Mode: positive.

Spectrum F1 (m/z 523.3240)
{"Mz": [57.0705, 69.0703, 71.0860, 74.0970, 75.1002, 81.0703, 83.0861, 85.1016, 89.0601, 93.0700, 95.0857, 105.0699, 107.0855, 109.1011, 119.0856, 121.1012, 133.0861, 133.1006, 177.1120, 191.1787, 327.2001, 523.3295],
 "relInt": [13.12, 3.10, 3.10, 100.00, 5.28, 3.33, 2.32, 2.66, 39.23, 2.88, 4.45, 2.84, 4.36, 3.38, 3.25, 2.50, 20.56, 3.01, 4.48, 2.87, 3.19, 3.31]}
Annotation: Ion C27H48NaO8+, likely [M+Na]+ of C27H48O8; structure open. Much of the strong signal is not assigned to this ion. It comes off at 629 s.

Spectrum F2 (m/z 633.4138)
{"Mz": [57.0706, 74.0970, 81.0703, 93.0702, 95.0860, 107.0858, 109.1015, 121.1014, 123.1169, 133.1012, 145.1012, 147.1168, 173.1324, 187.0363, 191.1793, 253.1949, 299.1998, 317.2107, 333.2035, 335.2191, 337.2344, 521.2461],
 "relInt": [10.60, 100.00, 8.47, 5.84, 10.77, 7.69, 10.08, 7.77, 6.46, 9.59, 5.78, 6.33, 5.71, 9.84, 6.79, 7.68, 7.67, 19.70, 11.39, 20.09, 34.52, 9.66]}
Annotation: Tentative composition C40H57O6+. It comes off at 618 s.

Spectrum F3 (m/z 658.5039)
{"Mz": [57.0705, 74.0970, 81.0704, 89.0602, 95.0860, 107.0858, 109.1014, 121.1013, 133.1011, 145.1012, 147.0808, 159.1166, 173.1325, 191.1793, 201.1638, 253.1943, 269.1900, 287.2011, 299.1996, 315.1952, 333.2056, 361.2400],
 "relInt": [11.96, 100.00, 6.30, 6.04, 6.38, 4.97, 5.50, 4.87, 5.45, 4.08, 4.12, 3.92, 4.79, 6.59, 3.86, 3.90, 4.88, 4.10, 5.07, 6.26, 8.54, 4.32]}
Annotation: By mass alone: 109.1014 C8H13+, 95.0860 C7H11+, 89.0602 C4H9O2+, 81.0704 C6H9+. It comes off at 617 s.

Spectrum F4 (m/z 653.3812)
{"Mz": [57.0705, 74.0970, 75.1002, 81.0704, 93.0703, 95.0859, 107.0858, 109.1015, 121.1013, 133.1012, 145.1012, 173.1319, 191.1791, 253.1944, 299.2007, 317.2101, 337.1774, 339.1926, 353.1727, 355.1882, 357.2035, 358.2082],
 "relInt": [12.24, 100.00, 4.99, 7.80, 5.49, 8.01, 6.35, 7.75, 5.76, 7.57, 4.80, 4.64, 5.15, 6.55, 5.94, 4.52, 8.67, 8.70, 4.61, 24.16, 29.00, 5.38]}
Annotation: Tentative composition C40H54NaO6+. This ion alone may not settle the call. Much of the strong signal is not assigned to this ion. It comes off at 615 s.

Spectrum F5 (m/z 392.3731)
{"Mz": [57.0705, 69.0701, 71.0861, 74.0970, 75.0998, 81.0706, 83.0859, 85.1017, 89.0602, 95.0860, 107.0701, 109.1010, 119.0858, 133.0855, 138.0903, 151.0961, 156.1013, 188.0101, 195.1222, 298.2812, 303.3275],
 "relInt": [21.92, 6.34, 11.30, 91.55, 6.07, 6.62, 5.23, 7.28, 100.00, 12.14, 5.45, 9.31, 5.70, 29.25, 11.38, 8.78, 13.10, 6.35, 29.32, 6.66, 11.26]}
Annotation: Tentative composition C22H50NO4+. Likely class: Organooxygen compounds. It comes off at 640 s.
Annotated peaks: m/z 151.0961 C6H15O4+; m/z 119.0858 C9H11+; m/z 109.1010 C8H13+; m/z 107.0701 C4H11O3+; m/z 95.0860 C7H11+; m/z 85.1017 C6H13+; m/z 83.0859 C6H11+; m/z 81.0706 C6H9+; m/z 71.0861 C5H11+; m/z 69.0701 C5H9+; m/z 57.0705 C4H9+

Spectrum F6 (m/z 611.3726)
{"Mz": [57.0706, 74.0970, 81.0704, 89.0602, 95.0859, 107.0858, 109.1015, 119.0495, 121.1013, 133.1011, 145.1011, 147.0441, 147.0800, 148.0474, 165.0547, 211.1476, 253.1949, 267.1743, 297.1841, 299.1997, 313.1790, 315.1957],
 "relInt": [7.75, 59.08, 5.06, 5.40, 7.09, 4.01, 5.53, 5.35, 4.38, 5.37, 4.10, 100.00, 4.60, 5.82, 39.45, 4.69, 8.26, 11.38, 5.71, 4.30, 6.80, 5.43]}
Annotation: By mass alone: 109.1015 C8H13+, 95.0859 C7H11+, 89.0602 C4H9O2+, 81.0704 C6H9+. It comes off at 617 s.

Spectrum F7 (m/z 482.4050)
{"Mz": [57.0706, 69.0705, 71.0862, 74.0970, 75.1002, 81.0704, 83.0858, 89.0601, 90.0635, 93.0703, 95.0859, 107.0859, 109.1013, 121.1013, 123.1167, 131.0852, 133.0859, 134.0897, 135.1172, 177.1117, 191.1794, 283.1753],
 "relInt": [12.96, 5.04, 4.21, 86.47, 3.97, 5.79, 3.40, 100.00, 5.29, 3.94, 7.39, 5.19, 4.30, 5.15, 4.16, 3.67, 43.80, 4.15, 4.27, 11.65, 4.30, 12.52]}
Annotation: The ion is C25H56NO7+. Likely class: Organooxygen compounds. This scan alone may not settle the call. It comes off at 630 s.
Annotated peaks: m/z 283.1753 C12H27O7+; m/z 191.1794 C14H23+; m/z 123.1167 C9H15+; m/z 109.1013 C8H13+; m/z 107.0859 C8H11+; m/z 95.0859 C7H11+; m/z 81.0704 C6H9+; m/z 71.0862 C5H11+; m/z 69.0705 C5H9+; m/z 57.0706 C4H9+

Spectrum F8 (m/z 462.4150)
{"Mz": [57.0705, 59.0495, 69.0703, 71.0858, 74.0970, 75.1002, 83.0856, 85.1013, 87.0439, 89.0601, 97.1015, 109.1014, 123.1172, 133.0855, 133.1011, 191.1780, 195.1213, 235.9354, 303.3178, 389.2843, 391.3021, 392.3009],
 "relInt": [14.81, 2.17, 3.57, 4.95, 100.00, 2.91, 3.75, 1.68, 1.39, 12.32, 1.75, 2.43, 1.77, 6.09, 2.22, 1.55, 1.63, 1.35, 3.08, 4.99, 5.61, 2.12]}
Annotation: Tentative composition C26H56NO5+. It comes off at 642 s.
Annotated peaks: m/z 71.0858 C5H11+; m/z 57.0705 C4H9+

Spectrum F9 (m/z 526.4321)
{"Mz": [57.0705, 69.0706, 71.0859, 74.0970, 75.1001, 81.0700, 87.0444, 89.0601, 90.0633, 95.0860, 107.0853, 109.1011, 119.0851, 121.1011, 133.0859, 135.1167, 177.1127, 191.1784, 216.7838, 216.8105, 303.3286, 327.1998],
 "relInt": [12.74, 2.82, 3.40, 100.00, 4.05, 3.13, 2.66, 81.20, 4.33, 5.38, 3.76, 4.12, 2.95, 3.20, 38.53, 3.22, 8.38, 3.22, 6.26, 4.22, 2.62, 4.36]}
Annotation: Tentative composition C27H60NO8+. Likely class: Organooxygen compounds. It comes off at 632 s.
Annotated peaks: m/z 109.1011 C8H13+; m/z 95.0860 C7H11+; m/z 57.0705 C4H9+

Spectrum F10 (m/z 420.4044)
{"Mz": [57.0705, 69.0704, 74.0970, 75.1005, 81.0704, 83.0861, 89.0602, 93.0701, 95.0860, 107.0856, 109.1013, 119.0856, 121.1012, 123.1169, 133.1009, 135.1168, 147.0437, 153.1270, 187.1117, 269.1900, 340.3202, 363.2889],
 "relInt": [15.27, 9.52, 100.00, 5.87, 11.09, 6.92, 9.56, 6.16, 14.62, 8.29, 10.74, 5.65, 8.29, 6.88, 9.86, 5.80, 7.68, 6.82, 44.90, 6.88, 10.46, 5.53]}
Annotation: Tentative composition C24H54NO4+. The call may need more than this one scan. It comes off at 617 s.
Annotated peaks: m/z 153.1270 C10H17O+; m/z 123.1169 C9H15+; m/z 119.0856 C9H11+; m/z 109.1013 C8H13+; m/z 107.0856 C8H11+; m/z 95.0860 C7H11+; m/z 93.0701 C7H9+; m/z 83.0861 C6H11+; m/z 81.0704 C6H9+; m/z 69.0704 C5H9+; m/z 57.0705 C4H9+

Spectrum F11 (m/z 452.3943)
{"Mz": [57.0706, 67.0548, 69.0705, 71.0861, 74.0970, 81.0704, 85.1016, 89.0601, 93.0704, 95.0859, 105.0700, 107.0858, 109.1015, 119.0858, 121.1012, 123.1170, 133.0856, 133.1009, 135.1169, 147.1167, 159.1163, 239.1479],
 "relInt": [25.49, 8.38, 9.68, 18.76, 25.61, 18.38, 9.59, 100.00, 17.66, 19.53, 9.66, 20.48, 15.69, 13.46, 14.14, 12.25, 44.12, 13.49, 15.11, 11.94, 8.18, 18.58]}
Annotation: Tentative composition C24H54NO6+. This scan alone may not settle the call. It comes off at 614 s.
Annotated peaks: m/z 123.1170 C9H15+; m/z 119.0858 C9H11+; m/z 109.1015 C8H13+; m/z 107.0858 C8H11+; m/z 105.0700 C8H9+; m/z 95.0859 C7H11+; m/z 93.0704 C7H9+; m/z 85.1016 C6H13+; m/z 81.0704 C6H9+; m/z 71.0861 C5H11+; m/z 69.0705 C5H9+; m/z 67.0548 C5H7+; m/z 57.0706 C4H9+

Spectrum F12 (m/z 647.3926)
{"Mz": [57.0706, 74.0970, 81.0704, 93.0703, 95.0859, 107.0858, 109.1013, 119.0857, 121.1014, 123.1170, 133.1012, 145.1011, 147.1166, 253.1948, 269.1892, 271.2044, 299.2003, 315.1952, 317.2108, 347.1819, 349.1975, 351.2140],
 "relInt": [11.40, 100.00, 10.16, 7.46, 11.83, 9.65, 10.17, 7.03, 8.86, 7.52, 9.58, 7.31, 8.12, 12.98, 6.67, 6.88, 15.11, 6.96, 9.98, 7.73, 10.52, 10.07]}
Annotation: By mass alone: 123.1170 C9H15+, 119.0857 C9H11+, 109.1013 C8H13+, 107.0858 C8H11+, 95.0859 C7H11+, 93.0703 C7H9+, 81.0704 C6H9+. It comes off at 614 s.

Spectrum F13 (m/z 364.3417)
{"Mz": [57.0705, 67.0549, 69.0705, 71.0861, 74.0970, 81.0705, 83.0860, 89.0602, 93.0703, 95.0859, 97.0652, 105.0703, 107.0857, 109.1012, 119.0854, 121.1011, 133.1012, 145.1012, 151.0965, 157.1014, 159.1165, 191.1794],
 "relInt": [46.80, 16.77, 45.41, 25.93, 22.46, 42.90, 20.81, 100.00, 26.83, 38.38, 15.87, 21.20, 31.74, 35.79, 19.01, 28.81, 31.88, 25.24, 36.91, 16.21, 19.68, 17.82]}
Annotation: Tentative composition C20H46NO4+. This scan alone may not settle the call. It comes off at 617 s.
Annotated peaks: m/z 191.1794 C14H23+; m/z 151.0965 C6H15O4+; m/z 119.0854 C9H11+; m/z 109.1012 C8H13+; m/z 107.0857 C8H11+; m/z 105.0703 C8H9+; m/z 97.0652 C6H9O+; m/z 95.0859 C7H11+; m/z 93.0703 C7H9+; m/z 83.0860 C6H11+; m/z 81.0705 C6H9+; m/z 71.0861 C5H11+; m/z 69.0705 C5H9+; m/z 67.0549 C5H7+; m/z 57.0705 C4H9+

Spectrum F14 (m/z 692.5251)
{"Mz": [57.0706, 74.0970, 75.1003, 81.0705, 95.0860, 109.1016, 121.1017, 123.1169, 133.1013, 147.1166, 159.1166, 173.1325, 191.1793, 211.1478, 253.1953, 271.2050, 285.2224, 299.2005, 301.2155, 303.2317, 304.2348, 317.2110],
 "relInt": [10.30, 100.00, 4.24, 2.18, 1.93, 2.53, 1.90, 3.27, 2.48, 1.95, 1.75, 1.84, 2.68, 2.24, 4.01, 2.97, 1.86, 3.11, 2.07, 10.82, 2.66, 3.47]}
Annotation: Tentative composition C44H70NO5+. It comes off at 636 s.
Annotated peaks: m/z 303.2317 C20H31O2+; m/z 253.1953 C19H25+; m/z 57.0706 C4H9+

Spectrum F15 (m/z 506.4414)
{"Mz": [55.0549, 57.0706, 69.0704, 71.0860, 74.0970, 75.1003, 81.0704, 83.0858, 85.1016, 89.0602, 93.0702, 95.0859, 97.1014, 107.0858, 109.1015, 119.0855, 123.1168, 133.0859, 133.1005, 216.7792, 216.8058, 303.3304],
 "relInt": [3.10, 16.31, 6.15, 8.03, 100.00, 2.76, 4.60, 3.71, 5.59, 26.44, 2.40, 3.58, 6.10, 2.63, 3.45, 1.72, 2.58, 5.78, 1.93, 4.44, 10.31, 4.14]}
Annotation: Tentative composition C28H60NO6+. It comes off at 640 s.
Annotated peaks: m/z 97.1014 C7H13+; m/z 85.1016 C6H13+; m/z 81.0704 C6H9+; m/z 71.0860 C5H11+; m/z 69.0704 C5H9+; m/z 57.0706 C4H9+

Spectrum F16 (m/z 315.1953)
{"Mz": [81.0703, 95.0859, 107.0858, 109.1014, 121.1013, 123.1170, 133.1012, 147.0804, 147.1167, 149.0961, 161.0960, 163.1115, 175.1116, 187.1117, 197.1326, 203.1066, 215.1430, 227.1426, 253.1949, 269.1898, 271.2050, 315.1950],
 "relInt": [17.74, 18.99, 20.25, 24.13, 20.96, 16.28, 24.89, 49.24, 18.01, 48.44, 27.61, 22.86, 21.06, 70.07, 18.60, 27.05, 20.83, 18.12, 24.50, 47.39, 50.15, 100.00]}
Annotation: Ion C20H27O3+, likely [M+H]+ of C20H26O3; structure open. Likely class: Prenol lipids. It comes off at 615 s.
Annotated peaks: m/z 315.1950 C20H27O3+ precursor; m/z 271.2050 C19H27O+ loss of CO2; m/z 269.1898 C19H25O+ loss of CH2O2; m/z 253.1949 C19H25+ loss of CH2O3; m/z 227.1426 C16H19O+ loss of C4H8O2; m/z 215.1430 C15H19O+; m/z 203.1066 C13H15O2+; m/z 197.1326 C15H17+; m/z 187.1117 C13H15O+; m/z 175.1116 C12H15O+; m/z 163.1115 C11H15O+; m/z 161.0960 C11H13O+; m/z 123.1170 C9H15+; m/z 109.1014 C8H13+; m/z 107.0858 C8H11+; m/z 95.0859 C7H11+; m/z 81.0703 C6H9+

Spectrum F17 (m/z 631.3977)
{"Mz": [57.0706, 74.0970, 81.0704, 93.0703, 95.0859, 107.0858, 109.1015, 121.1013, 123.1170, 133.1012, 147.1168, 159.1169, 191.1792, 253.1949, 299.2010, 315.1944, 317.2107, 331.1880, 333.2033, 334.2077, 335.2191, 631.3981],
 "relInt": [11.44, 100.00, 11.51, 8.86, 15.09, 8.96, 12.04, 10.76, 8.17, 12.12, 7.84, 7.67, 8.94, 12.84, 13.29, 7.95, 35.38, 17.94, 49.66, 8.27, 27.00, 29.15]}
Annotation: By mass alone: 123.1170 C9H15+, 109.1015 C8H13+, 107.0858 C8H11+, 95.0859 C7H11+, 93.0703 C7H9+, 81.0704 C6H9+. It comes off at 618 s.

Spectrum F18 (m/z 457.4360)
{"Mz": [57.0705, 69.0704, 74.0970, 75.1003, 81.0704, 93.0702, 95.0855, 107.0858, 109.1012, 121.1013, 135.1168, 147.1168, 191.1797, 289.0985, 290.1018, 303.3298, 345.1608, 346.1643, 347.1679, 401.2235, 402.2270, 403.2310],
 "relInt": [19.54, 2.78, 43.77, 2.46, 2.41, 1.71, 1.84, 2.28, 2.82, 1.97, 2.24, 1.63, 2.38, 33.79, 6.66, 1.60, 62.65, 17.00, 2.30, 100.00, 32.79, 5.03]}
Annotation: Tentative composition C27H57N2O3+. This scan alone may not settle the call. Much of the strong signal is not assigned to this ion. It comes off at 629 s.

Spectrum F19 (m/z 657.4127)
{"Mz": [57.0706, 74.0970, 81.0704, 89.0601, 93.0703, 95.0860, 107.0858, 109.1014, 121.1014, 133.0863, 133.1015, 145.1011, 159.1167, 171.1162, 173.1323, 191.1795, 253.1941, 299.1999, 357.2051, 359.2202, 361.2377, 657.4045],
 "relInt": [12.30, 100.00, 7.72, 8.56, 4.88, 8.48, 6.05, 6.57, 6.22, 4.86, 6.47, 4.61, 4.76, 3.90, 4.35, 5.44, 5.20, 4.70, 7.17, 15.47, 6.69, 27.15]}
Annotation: The ion is C40H58NaO6+. This ion alone may not settle the call. Much of the strong signal is not assigned to this ion. It comes off at 615 s.

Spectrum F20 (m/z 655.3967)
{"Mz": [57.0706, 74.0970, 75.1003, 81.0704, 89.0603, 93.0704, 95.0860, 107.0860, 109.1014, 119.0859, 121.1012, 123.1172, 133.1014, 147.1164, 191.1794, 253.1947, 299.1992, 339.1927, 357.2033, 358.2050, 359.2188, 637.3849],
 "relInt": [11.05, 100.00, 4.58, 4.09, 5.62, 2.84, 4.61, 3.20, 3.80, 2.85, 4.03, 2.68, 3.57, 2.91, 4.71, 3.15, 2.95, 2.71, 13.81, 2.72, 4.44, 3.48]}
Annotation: Tentative composition C40H56NaO6+. This ion alone may not settle the call. Much of the strong signal is not assigned to this ion. It comes off at 626 s.

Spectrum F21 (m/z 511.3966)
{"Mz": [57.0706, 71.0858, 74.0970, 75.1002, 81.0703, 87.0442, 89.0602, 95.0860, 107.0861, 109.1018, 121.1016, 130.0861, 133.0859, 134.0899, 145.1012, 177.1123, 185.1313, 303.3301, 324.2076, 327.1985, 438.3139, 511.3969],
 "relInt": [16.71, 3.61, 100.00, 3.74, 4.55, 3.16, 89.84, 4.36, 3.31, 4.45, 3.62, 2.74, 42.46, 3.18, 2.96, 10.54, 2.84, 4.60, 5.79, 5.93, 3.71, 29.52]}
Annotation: Tentative composition C33H52NO3+. The selected precursor is its M+1 isotope peak. It comes off at 640 s.

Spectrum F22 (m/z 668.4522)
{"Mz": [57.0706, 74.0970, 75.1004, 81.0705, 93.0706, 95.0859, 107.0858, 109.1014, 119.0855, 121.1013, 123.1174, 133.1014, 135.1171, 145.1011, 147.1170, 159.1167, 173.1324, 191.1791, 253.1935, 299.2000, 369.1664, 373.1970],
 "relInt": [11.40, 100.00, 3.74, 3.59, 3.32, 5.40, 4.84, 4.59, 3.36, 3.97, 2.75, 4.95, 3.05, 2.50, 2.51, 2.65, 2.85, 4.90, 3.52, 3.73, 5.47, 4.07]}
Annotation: Tentative composition C40H62NO7+. This ion alone may not settle the call. It comes off at 622 s.
Annotated peaks: m/z 191.1791 C14H23+; m/z 109.1014 C8H13+; m/z 107.0858 C8H11+; m/z 95.0859 C7H11+; m/z 74.0970 C4H12N+; m/z 57.0706 C4H9+

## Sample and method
Source given for the study: environmental samples
Mass spectrometer: Q Exactive HF
Preparation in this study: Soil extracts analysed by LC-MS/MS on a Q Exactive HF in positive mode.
Setting: forest
Method: positive mode LC-MS/MS, Q Exactive HF
Material: forest soil
Dataset: Tuebingen Forest Soil Meta-Metabolome
